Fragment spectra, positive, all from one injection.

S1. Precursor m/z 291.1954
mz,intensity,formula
249.1849,100,C16H25O2+
291.1952,43,C18H27O3+ (precursor)
250.1886,10,
Assignment: Tentative composition C18H27O3+. Confidence 0.87. Elutes at 363 s.

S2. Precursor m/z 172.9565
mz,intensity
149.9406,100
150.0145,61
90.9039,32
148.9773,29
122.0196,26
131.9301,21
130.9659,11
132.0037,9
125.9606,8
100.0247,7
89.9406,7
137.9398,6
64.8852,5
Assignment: Likely inorganic or metal-containing ion. Confidence 0.80. Elutes at 366 s.

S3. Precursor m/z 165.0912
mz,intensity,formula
137.0598,100,C8H9O2+
165.0911,76,C10H13O2+ (precursor)
119.0859,59,C9H11+
147.0807,52,C10H11O+
137.0963,50,C9H13O+
115.9645,44,
124.0872,32,
142.9670,24,
148.0866,24,
107.0609,18,
83.0609,17,
113.9640,17,
142.0262,14,
116.9723,14,
133.9746,12,
100.0249,11,
125.0598,11,C7H9O2+
118.0351,10,
109.1013,9,C8H13+
91.0549,8,C7H7+
81.0708,7,C6H9+
114.9638,7,
Assignment: Ion C10H13O2+, likely [M+H]+ of C10H12O2; structure open. Confidence 0.80. Elutes at 368 s.
Ranked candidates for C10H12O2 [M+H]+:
Thymoquinone, CC1=CC(=O)C(C(C)C)=CC1=O, p=0.26
3-methyl-6-propan-2-ylcyclohexa-3,5-diene-1,2-dione, CC1=CC=C(C(C)C)C(=O)C1=O, p=0.09
2-methyl-6-propan-2-ylcyclohexa-2,5-diene-1,4-dione, CC1=CC(=O)C=C(C(C)C)C1=O, p=0.07
2-ethylidene-4-propan-2-ylcyclopent-4-ene-1,3-dione, CC=C1C(=O)C=C(C(C)C)C1=O, p=0.05
2,6-dimethyl-2,3-dihydro-1-benzofuran-4-ol, Cc1cc(O)c2c(c1)OC(C)C2, p=0.04
something else, p=0.49

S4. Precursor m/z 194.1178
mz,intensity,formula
194.1177,100,C11H16NO2+ (precursor)
135.0442,58,C8H7O2+
58.0659,17,C3H8N+
111.9688,6,
107.0497,4,C7H7O+
112.9673,3,
129.9787,3,
136.0474,3,
Assignment: [M]+ of C11H16NO2; best candidate, uncertain: (4-carboxyphenyl)methyl-trimethylazanium, C[N+](C)(C)Cc1ccc(C(=O)O)cc1. Confidence 0.58. Elutes at 369 s.
Ranked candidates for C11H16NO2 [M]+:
(4-carboxyphenyl)methyl-trimethylazanium, C[N+](C)(C)Cc1ccc(C(=O)O)cc1, p=0.58
(3-carboxyphenyl)methyl-trimethylazanium, C[N+](C)(C)Cc1cccc(C(=O)O)c1, p=0.06
something else, p=0.36

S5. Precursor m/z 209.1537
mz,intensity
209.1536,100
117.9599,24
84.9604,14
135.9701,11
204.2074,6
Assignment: Ion formula C13H21O2+; adduct and structure open. A better scan would help confirm this. Elutes at 374 s.

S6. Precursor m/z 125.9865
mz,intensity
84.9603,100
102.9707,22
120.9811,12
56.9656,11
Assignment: Reads as calcium adduct ion (CaC3H4NO2+). Confidence 0.65. Elutes at 383 s.

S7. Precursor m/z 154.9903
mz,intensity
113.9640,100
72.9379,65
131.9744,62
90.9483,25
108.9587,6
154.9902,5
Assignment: Likely inorganic or metal-containing ion. Confidence 0.80. Elutes at 386 s.

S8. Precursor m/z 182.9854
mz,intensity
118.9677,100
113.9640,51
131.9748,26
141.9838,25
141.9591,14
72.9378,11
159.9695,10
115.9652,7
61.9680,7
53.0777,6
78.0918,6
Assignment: Likely inorganic or metal-containing ion. Confidence 0.80. Elutes at 391 s.

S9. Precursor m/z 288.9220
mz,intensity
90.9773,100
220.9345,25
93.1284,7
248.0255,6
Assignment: Likely inorganic or metal-containing ion. Confidence 0.65. Elutes at 393 s.

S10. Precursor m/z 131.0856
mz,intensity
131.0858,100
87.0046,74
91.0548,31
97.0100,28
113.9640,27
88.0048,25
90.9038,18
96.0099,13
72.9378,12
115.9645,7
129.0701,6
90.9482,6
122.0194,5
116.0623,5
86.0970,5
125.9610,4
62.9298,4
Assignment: Tentative composition C10H11+. Some main peaks are unassigned, so the spectrum may be mixed. Elutes at 395 s.

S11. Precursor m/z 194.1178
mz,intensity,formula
194.1177,100,C11H16NO2+ (precursor)
135.0442,57,C8H7O2+
58.0660,13,C3H8N+
111.9688,8,
129.9790,7,
112.9669,5,
130.9773,4,
107.0495,3,C7H7O+
136.0480,3,
Assignment: Ion formula C11H16NO2+; adduct and structure open. A better scan would help confirm this. Confidence 0.97. Elutes at 399 s.
Ranked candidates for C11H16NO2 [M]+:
(4-carboxyphenyl)methyl-trimethylazanium, C[N+](C)(C)Cc1ccc(C(=O)O)cc1, p=0.47
something else, p=0.53

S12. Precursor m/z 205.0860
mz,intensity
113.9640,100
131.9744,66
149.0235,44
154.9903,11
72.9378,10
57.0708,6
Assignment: Ion formula C12H13O3+; adduct and structure open. A better scan would help confirm this. Some main peaks are unassigned, so the spectrum may be mixed. Elutes at 406 s.

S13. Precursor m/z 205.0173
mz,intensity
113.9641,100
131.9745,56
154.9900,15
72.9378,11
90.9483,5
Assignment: Likely inorganic or metal-containing ion. Confidence 0.80. Elutes at 409 s.

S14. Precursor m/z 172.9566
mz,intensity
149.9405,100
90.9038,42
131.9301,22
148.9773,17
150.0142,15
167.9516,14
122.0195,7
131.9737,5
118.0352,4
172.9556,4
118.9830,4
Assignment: Likely inorganic or metal-containing ion. Confidence 0.80. Elutes at 412 s.

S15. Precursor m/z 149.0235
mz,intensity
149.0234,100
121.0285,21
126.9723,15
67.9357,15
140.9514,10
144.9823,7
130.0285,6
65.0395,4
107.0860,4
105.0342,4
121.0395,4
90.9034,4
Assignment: Ion formula C8H5O3+; adduct and structure open. A better scan would help confirm this. Elutes at 414 s.

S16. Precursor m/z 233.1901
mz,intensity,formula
233.1902,100,C16H25O+ (precursor)
57.0707,12,C4H9+
217.1597,6,C15H21O+
102.1298,5,
135.9775,5,
Assignment: Ion C16H25O+, likely [M+H]+ of C16H24O; structure open. Confidence 0.77. Elutes at 414 s.

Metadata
Organism or sample type: Rattus norvegicus
Instrument: Q Exactive
Preparation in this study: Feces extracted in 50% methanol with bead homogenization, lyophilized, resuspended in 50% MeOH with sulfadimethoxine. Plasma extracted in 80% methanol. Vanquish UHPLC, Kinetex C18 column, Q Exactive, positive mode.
Material: blood plasma
Method: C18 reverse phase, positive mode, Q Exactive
Latitude and longitude as deposited: 42.06 N, 87.67 W
Time: time point 4
Strain: Sprague Dawley
Extract: methanol-water methanol-water (4:1)
Treatment: prebiotic diet (GOS and polydextrose)
Sleep: ad libitum
Data set: ONR Primary - Stool and Plasma
Tags: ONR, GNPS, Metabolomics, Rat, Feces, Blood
